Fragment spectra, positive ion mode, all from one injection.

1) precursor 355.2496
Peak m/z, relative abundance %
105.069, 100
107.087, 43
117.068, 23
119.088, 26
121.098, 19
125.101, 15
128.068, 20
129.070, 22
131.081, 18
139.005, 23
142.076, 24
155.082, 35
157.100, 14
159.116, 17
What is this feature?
Tentative composition C20H35O5+. RT 29.4 min.

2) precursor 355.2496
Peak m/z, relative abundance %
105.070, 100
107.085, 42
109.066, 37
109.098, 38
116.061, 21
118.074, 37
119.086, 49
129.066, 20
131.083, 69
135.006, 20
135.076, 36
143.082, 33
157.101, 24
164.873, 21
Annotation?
Tentative composition C20H35O5+. Some main peaks are unassigned, so the spectrum may be mixed. RT 29.5 min.

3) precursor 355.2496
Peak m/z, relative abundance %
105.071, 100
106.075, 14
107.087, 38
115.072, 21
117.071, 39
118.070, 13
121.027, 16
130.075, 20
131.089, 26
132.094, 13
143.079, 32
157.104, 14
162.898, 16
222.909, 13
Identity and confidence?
Tentative composition C20H35O5+. This scan alone may not settle the call. Some main peaks are unassigned, so the spectrum may be mixed. RT 29.6 min.

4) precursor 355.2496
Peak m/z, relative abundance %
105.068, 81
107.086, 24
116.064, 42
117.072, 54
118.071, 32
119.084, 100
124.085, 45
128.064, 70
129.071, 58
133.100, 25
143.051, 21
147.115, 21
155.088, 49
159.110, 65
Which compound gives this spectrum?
Tentative composition C20H35O5+. Some main peaks are unassigned, so the spectrum may be mixed. RT 29.7 min.

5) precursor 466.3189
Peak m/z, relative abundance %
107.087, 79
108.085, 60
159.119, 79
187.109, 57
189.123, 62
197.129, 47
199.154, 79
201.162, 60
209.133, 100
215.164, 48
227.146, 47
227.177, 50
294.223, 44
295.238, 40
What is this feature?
[M+H]+ of C26H43NO6; a weak lead is glycocholic acid, CC(CCC(=O)NCC(=O)O)C1CCC2C3C(O)CC4CC(O)CCC4(C)C3CC(O)C12C or something close to it. RT 32.2 min.

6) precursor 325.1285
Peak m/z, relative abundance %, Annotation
105.071, 100, C8H9+
115.054, 21, C9H7+
117.071, 54, C9H9+
127.053, 19, 
128.061, 42, 
129.070, 67, C10H9+
130.074, 24, 
131.086, 49, C10H11+
141.070, 65, C11H9+
142.077, 38, C11H10+•
143.085, 39, C11H11+
168.084, 19, 
169.098, 44, 
171.110, 29, 
Which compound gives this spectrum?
Tentative composition C16H21O7+. RT 34.1 min.

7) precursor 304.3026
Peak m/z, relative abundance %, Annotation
100.046, 7, 
105.068, 11, 
107.087, 7, C8H11+
108.080, 7, C7H10N+
111.075, 5, 
118.069, 4, 
145.064, 4, 
166.076, 5, 
169.093, 5, 
186.095, 6, 
198.068, 4, 
210.218, 7, 
212.238, 100, C14H30N+ loss of C7H8
213.233, 12, 
Annotation?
[M]+ of C21H38N; a weak lead is Benzododecinium, CCCCCCCCCCCC[N+](C)(C)Cc1ccccc1 or something close to it. RT 34.3 min.
Candidates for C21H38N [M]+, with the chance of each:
Benzododecinium, CCCCCCCCCCCC[N+](C)(C)Cc1ccccc1 0.62
none of these 0.38

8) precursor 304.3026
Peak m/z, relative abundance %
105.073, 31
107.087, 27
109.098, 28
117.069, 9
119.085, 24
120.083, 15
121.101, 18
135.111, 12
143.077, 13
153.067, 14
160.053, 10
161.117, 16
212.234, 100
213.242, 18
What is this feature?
Tentative composition C21H38N+. This scan alone may not settle the call. Some main peaks are unassigned, so the spectrum may be mixed. RT 34.3 min.

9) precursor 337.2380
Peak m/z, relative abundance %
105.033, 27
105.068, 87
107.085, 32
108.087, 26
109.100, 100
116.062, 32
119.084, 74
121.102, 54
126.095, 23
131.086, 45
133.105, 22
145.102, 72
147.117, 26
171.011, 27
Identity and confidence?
Ion formula C20H33O4+; adduct and structure open. Some main peaks are unassigned, so the spectrum may be mixed. RT 34.4 min.

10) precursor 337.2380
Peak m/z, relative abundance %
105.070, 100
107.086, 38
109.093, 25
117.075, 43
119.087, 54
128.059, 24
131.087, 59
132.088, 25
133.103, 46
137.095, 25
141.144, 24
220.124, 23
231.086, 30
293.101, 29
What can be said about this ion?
Tentative composition C20H33O4+. Some main peaks are unassigned, so the spectrum may be mixed. RT 34.4 min.

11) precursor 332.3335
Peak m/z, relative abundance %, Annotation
103.054, 4, C8H7+
104.064, 5, 
115.054, 3, 
117.071, 29, C9H9+
118.074, 3, 
119.086, 100, C9H11+
120.090, 12, 
212.238, 2, 
Best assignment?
[M]+ of C23H42N; a weak lead is dodecyl-[(4-ethylphenyl)methyl]-dimethylazanium, CCCCCCCCCCCC[N+](C)(C)Cc1ccc(CC)cc1 or something close to it. RT 34.4 min.
Candidates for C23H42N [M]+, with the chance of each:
dodecyl-[(4-ethylphenyl)methyl]-dimethylazanium, CCCCCCCCCCCC[N+](C)(C)Cc1ccc(CC)cc1 0.58
none of these 0.42

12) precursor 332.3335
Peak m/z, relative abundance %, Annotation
103.055, 5, C8H7+
104.062, 5, 
117.070, 21, C9H9+
118.074, 2, 
119.087, 100, C9H11+
120.090, 12, 
Which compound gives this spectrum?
[M]+ of C23H42N; a weak lead is dodecyl-[(4-ethylphenyl)methyl]-dimethylazanium, CCCCCCCCCCCC[N+](C)(C)Cc1ccc(CC)cc1 or something close to it. RT 34.5 min.
Candidates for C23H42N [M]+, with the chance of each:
dodecyl-[(4-ethylphenyl)methyl]-dimethylazanium, CCCCCCCCCCCC[N+](C)(C)Cc1ccc(CC)cc1 0.58
none of these 0.42

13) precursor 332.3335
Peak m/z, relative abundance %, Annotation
103.055, 6, C8H7+
104.063, 5, 
117.071, 17, C9H9+
118.073, 3, 
119.086, 100, C9H11+
120.090, 13, 
Which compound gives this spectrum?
[M]+ of C23H42N; a weak lead is dodecyl-[(4-ethylphenyl)methyl]-dimethylazanium, CCCCCCCCCCCC[N+](C)(C)Cc1ccc(CC)cc1 or something close to it. RT 34.5 min.
Candidates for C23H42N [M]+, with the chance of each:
dodecyl-[(4-ethylphenyl)methyl]-dimethylazanium, CCCCCCCCCCCC[N+](C)(C)Cc1ccc(CC)cc1 0.58
none of these 0.42

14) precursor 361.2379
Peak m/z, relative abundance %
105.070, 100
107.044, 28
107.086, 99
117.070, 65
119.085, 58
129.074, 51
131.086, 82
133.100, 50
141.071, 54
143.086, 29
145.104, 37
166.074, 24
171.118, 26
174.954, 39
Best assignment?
Ion C22H33O4+, likely [M+H]+ of C22H32O4; structure open. RT 34.6 min.

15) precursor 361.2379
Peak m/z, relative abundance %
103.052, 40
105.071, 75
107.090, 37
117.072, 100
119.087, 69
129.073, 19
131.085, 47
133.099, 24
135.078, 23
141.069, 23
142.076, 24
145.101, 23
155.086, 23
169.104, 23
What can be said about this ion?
Tentative composition C20H34NaO4+. Another ion of the same compound would help confirm this. RT 34.7 min.

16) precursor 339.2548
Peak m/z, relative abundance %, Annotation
105.070, 100, C8H9+
107.052, 33, 
107.084, 53, 
109.067, 15, 
109.098, 24, 
111.044, 14, C6H7O2+
117.069, 25, 
119.087, 35, C9H11+
121.101, 26, C9H13+
128.063, 20, C10H8+•
129.070, 25, C10H9+
131.087, 31, C10H11+
133.101, 14, C10H13+
143.087, 14, C11H11+
Which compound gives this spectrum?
Ion C20H35O4+, likely [M+H]+ of C20H34O4; structure open. RT 34.7 min.

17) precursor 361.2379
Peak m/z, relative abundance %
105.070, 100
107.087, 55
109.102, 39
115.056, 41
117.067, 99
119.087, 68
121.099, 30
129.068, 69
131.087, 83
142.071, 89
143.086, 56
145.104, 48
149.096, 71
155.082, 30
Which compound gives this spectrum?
Tentative composition C22H33O4+. Some main peaks are unassigned, so the spectrum may be mixed. RT 34.7 min.

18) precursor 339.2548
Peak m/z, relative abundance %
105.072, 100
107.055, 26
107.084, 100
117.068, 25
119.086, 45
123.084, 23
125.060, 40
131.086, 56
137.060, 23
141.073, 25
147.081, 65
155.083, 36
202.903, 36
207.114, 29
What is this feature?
Tentative composition C20H35O4+. Some main peaks are unassigned, so the spectrum may be mixed. RT 34.9 min.

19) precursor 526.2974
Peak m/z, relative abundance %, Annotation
105.072, 100, 
107.087, 46, 
109.101, 20, C8H13+
117.070, 37, C9H9+
118.073, 20, 
119.088, 49, 
121.101, 43, C9H13+
129.071, 20, 
130.079, 13, 
131.086, 38, C10H11+
133.101, 42, C10H13+
143.084, 14, 
145.099, 46, 
173.134, 13, 
Annotation?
Ion formula C27H45NO7P+; adduct and structure open. Likely class: Glycerophospholipids. RT 34.9 min.

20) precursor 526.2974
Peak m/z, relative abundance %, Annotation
105.071, 98, C8H9+
107.086, 88, C8H11+
117.070, 90, C9H9+
119.087, 68, 
129.068, 25, 
130.075, 20, 
131.087, 100, C10H11+
133.098, 47, 
135.122, 20, 
143.084, 24, 
145.105, 38, 
154.083, 44, 
159.113, 27, 
201.163, 26, 
Identity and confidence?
Ion C27H45NO7P+, likely [M+H]+ of C27H44NO7P; structure open. This scan alone may not settle the call. RT 35.1 min.

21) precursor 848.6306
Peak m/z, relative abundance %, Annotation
105.071, 39, C8H9+
115.074, 20, 
117.092, 100, C6H13O2+
121.062, 8, 
131.079, 5, 
133.086, 31, C6H13O3+
175.134, 15, C9H19O3+
177.113, 5, C8H17O4+
225.128, 24, C16H17O+
226.132, 4, 
231.156, 4, 
233.176, 5, C12H25O4+
249.121, 6, 
327.177, 5, C24H23O+
Identity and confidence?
[M+NH4]+ of C42H86O15; best candidate, uncertain: CC(O)COC(C)COC(C)COC(C)COC(C)COC(C)COC(C)COC(C)COC(C)COC(C)COC(C)COC(C)COC(C)COC(C)CO. Likely class: Organooxygen compounds. RT 35.4 min.
Candidates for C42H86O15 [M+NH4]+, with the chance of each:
CC(O)COC(C)COC(C)COC(C)COC(C)COC(C)COC(C)COC(C)COC(C)COC(C)COC(C)COC(C)COC(C)COC(C)CO 0.69
OCCCOCCCOCCCOCCCOCCCOCCCOCCCOCCCOCCCOCCCOCCCOCCCOCCCOCCCO 0.05
none of these 0.26

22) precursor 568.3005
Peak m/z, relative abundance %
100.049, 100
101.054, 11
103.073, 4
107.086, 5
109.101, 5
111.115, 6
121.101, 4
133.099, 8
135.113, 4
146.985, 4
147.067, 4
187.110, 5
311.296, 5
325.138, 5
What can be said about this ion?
Tentative composition C25H46NO13+. The call may need more than this one scan. Some main peaks are unassigned, so the spectrum may be mixed. RT 36.7 min.

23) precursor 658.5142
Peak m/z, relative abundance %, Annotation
101.057, 8, 
102.065, 5, 
115.078, 5, 
119.082, 4, 
131.081, 4, 
133.087, 100, C6H13O3+
134.090, 24, 
177.114, 8, 
197.084, 4, 
254.093, 3, 
299.200, 5, 
325.204, 3, 
327.130, 4, C12H23O10+
347.262, 5, 
What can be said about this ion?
Tentative composition C33H72NO11+. This scan alone may not settle the call. RT 37.1 min.
Candidates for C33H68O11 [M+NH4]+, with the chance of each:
C13-Alcohol-10-ethoxylate, CCCCCCCCCCCCCOCCOCCOCCOCCOCCOCCOCCOCCOCCOCCO 0.11
CCCCCCCOCCOCCOCCOCCOCC(O)COCCOCCOCCOCCOCCCCCCC 0.03
CCCCCCCCOCCOCCOCCOCCOCCOCCOCCOCCOCCOCCOCCCCC 0.03
CCCCCCCOCCOCCOCCOCCOCCOCCOCCOCCOCCOCCOCCCCCC 0.03
none of these 0.80

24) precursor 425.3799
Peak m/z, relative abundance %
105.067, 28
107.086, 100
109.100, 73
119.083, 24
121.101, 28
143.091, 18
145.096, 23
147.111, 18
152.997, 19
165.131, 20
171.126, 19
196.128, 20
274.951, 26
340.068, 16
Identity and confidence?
Tentative composition C30H49O+. This scan alone may not settle the call. Some main peaks are unassigned, so the spectrum may be mixed. RT 38.2 min.

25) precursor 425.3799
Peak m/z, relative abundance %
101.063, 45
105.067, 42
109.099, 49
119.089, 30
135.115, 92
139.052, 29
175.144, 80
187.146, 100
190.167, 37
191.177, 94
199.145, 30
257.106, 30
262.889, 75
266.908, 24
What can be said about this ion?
Tentative composition C30H49O+. This scan alone may not settle the call. Some main peaks are unassigned, so the spectrum may be mixed. RT 38.3 min.

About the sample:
Mass spectrometer: 6530 QTOF
Run type: blank
Project: sildenafil 5 species in vitro 4 hours data.
Keywords: sildeanfil, meatoblism, 5 speicis
